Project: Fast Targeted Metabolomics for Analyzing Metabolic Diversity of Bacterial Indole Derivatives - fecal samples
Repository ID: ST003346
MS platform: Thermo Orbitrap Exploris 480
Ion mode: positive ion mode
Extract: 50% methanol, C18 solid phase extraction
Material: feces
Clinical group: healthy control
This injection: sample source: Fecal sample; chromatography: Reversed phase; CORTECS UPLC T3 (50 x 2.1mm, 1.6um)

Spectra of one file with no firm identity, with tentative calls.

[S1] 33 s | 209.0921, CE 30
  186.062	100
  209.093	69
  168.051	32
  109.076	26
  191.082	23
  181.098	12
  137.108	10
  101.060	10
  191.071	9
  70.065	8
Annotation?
Ion C10H13N2O3+, likely [M+H]+ of C10H12N2O3; structure open.

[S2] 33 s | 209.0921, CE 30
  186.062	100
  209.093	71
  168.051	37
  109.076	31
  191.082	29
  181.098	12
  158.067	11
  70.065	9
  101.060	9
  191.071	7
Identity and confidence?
Ion C10H13N2O3+, likely [M+H]+ of C10H12N2O3; structure open.

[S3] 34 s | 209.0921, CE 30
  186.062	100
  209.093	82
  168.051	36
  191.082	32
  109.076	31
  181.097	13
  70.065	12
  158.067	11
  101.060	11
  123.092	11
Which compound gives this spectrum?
Ion C10H13N2O3+, likely [M+H]+ of C10H12N2O3; structure open.

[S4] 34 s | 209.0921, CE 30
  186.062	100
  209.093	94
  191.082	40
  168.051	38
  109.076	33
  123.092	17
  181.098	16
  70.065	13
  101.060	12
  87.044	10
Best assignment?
Ion C10H13N2O3+, likely [M+H]+ of C10H12N2O3; structure open.

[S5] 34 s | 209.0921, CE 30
  209.093	100 <C10H13N2O3+ (precursor)>
  186.062	94
  191.082	49 <C10H11N2O2+ (loss of H2O)>
  168.051	36
  109.076	33 <C6H9N2+>
  123.092	18 <C7H11N2+ (loss of C3H2O3)>
  181.098	16 <C9H13N2O2+ (loss of CO)>
  101.060	14 <C5H9O2+>
  87.044	13 <C4H7O2+>
  70.065	10 <C4H8N+>
What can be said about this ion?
Ion C10H13N2O3+, likely [M+H]+ of C10H12N2O3; structure open.

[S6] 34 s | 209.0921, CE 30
  209.093	100 <C10H13N2O3+ (precursor)>
  186.062	74
  191.082	53 <C10H11N2O2+ (loss of H2O)>
  168.051	37
  109.076	33 <C6H9N2+>
  123.092	22 <C7H11N2+ (loss of C3H2O3)>
  87.044	20 <C4H7O2+>
  181.098	14 <C9H13N2O2+ (loss of CO)>
  70.065	11 <C4H8N+>
  101.060	11 <C5H9O2+>
Annotation?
Ion C10H13N2O3+, likely [M+H]+ of C10H12N2O3; structure open.

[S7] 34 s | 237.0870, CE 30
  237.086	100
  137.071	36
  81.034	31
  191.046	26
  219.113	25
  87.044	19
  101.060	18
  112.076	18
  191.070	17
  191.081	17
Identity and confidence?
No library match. No confident formula. Neutral losses: CH2O2 to 191.081, C2H6O to 191.046. Fragments with one fitting formula: 137.071 C7H9N2O+, 101.060 C5H9O2+, 87.044 C4H7O2+, 81.034 C5H5O+.

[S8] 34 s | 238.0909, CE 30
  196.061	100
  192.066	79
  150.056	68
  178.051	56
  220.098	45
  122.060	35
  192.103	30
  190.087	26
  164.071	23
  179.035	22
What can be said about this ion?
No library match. No confident formula. Neutral losses: CH4S to 190.087. Fragments with one fitting formula: 122.060 C7H8NO+.

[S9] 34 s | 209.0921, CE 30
  209.093	100 <C10H13N2O3+ (precursor)>
  87.044	50 <C4H7O2+>
  123.092	44 <C7H11N2+ (loss of C3H2O3)>
  191.082	38 <C10H11N2O2+ (loss of H2O)>
  186.062	35
  109.076	23 <C6H9N2+>
  181.098	20 <C9H13N2O2+ (loss of CO)>
  168.051	13
  101.060	13 <C5H9O2+>
  70.065	12 <C4H8N+>
Identity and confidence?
Ion C10H13N2O3+, likely [M+H]+ of C10H12N2O3; structure open.

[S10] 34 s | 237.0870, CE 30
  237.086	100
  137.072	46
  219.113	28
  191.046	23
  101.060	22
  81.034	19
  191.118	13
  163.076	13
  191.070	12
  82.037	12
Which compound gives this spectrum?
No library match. No confident formula. Neutral losses: C2H6O to 191.046. Fragments with one fitting formula: 137.072 C7H9N2O+, 101.060 C5H9O2+, 81.034 C5H5O+.

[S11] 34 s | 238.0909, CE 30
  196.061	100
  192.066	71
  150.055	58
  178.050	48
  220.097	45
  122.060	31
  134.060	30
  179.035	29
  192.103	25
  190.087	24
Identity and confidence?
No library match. No confident formula. Neutral losses: CH4S to 190.087. Fragments with one fitting formula: 150.055 C8H8NO2+, 134.060 C8H8NO+, 122.060 C7H8NO+.

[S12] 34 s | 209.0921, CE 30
  209.093	100 <C10H13N2O3+ (precursor)>
  87.044	59 <C4H7O2+>
  123.092	50 <C7H11N2+ (loss of C3H2O3)>
  191.082	32 <C10H11N2O2+ (loss of H2O)>
  186.062	30
  109.076	30 <C6H9N2+>
  181.098	15 <C9H13N2O2+ (loss of CO)>
  101.060	13 <C5H9O2+>
  168.051	11
  70.065	11 <C4H8N+>
Identity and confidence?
Ion C10H13N2O3+, likely [M+H]+ of C10H12N2O3; structure open.

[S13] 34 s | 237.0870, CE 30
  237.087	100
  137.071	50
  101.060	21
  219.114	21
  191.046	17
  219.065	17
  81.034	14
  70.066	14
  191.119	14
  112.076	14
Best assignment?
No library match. No confident formula. Neutral losses: C2H6O to 191.046. Fragments with one fitting formula: 137.071 C7H9N2O+, 112.076 C6H10NO+, 101.060 C5H9O2+, 81.034 C5H5O+, 70.066 C4H8N+.

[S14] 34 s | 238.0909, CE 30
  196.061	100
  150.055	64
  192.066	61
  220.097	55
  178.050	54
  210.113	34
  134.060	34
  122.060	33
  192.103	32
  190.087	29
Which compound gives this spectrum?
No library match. No confident formula. Neutral losses: CH4S to 190.087. Fragments with one fitting formula: 150.055 C8H8NO2+, 134.060 C8H8NO+, 122.060 C7H8NO+.

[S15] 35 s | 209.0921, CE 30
  209.093	100 <C10H13N2O3+ (precursor)>
  87.044	71 <C4H7O2+>
  123.092	68 <C7H11N2+ (loss of C3H2O3)>
  109.076	29 <C6H9N2+>
  191.082	26 <C10H11N2O2+ (loss of H2O)>
  186.062	19
  181.098	17 <C9H13N2O2+ (loss of CO)>
  101.060	15 <C5H9O2+>
  70.065	12 <C4H8N+>
  121.065	8 <C8H9O+ (loss of C2H4N2O2)>
Best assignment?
Ion C10H13N2O3+, likely [M+H]+ of C10H12N2O3; structure open.

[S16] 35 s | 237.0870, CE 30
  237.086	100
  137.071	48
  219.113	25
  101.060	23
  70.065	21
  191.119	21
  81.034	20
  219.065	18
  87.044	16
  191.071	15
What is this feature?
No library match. No confident formula. Fragments with one fitting formula: 137.071 C7H9N2O+, 101.060 C5H9O2+, 87.044 C4H7O2+, 81.034 C5H5O+, 70.065 C4H8N+.

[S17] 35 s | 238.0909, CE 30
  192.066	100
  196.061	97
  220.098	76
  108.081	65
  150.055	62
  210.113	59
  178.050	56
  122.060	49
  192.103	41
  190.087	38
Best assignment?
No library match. No confident formula. Neutral losses: CH4S to 190.087. Fragments with one fitting formula: 150.055 C8H8NO2+, 122.060 C7H8NO+, 108.081 C7H10N+.

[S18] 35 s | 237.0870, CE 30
  237.087	100 <C11H13N2O4+ (precursor)>
  137.072	49 <C7H9N2O+>
  70.065	25 <C4H8N+>
  219.114	25
  87.045	23 <C4H7O2+>
  192.981	22
  191.118	21
  219.066	21
  101.060	21 <C5H9O2+>
  81.034	18 <C5H5O+>
Annotation?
Tentative composition C11H13N2O4+. The call may need more than this one scan.

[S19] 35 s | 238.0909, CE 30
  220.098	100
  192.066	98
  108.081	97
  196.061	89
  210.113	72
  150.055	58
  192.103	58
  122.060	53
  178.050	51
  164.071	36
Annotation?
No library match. No confident formula. Fragments with one fitting formula: 150.055 C8H8NO2+, 122.060 C7H8NO+, 108.081 C7H10N+.

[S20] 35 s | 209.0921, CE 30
  87.044	100 <C4H7O2+>
  123.092	95 <C7H11N2+ (loss of C3H2O3)>
  209.093	77 <C10H13N2O3+ (precursor)>
  109.076	34 <C6H9N2+>
  132.048	17
  181.098	16 <C9H13N2O2+ (loss of CO)>
  191.082	15 <C10H11N2O2+ (loss of H2O)>
  186.062	12
  101.060	11 <C5H9O2+>
  70.065	11 <C4H8N+>
What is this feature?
Ion C10H13N2O3+, likely [M+H]+ of C10H12N2O3; structure open.

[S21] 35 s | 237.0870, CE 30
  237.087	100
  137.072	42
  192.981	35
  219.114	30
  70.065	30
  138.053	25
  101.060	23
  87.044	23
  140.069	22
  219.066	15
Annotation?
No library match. No confident formula. Fragments with one fitting formula: 137.072 C7H9N2O+, 101.060 C5H9O2+, 87.044 C4H7O2+, 70.065 C4H8N+.

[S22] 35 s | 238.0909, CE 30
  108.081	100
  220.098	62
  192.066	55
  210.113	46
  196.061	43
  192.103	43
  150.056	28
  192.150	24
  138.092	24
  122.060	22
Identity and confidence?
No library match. No confident formula. Fragments with one fitting formula: 138.092 C8H12NO+, 122.060 C7H8NO+, 108.081 C7H10N+.

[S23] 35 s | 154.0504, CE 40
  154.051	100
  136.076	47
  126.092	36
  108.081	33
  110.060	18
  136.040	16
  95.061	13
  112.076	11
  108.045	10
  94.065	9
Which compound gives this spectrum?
Ion C7H8NO3+, likely [M+H]+ of C7H7NO3; structure open.

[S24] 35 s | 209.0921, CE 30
  87.044	100 <C4H7O2+>
  123.092	85 <C7H11N2+ (loss of C3H2O3)>
  209.093	55 <C10H13N2O3+ (precursor)>
  132.048	30
  109.076	23 <C6H9N2+>
  137.108	17 <C8H13N2+ (loss of C2O3)>
  181.098	11 <C9H13N2O2+ (loss of CO)>
  191.082	10 <C10H11N2O2+ (loss of H2O)>
  101.060	9 <C5H9O2+>
  70.065	9 <C4H8N+>
Annotation?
Ion C10H13N2O3+, likely [M+H]+ of C10H12N2O3; structure open.

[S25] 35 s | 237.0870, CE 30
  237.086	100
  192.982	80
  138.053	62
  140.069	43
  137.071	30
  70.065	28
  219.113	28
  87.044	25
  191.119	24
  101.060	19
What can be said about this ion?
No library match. No confident formula. Fragments with one fitting formula: 101.060 C5H9O2+, 87.044 C4H7O2+, 70.065 C4H8N+.

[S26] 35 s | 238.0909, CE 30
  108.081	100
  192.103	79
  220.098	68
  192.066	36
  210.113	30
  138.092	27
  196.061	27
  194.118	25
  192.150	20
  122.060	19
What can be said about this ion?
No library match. No confident formula. Fragments with one fitting formula: 138.092 C8H12NO+, 122.060 C7H8NO+, 108.081 C7H10N+.

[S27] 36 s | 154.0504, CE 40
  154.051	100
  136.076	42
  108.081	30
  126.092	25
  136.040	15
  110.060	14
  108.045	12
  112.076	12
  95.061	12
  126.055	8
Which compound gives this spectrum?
Ion C7H8NO3+, likely [M+H]+ of C7H7NO3; structure open.

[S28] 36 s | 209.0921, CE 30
  87.044	100 <C4H7O2+>
  123.092	93 <C7H11N2+ (loss of C3H2O3)>
  132.048	47
  209.093	45 <C10H13N2O3+ (precursor)>
  137.108	33 <C8H13N2+ (loss of C2O3)>
  109.076	22 <C6H9N2+>
  181.098	12 <C9H13N2O2+ (loss of CO)>
  101.060	10 <C5H9O2+>
  191.082	9 <C10H11N2O2+ (loss of H2O)>
  70.065	9 <C4H8N+>
Identity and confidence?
Ion C10H13N2O3+, likely [M+H]+ of C10H12N2O3; structure open.

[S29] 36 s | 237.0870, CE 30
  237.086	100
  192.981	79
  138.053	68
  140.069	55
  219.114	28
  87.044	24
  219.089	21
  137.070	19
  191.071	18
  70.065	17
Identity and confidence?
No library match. No confident formula. Fragments with one fitting formula: 87.044 C4H7O2+, 70.065 C4H8N+.

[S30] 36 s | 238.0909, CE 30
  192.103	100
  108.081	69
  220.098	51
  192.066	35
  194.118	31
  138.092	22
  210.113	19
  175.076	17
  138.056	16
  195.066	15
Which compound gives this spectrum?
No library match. No confident formula. Fragments with one fitting formula: 138.092 C8H12NO+, 138.056 C7H8NO2+, 108.081 C7H10N+.
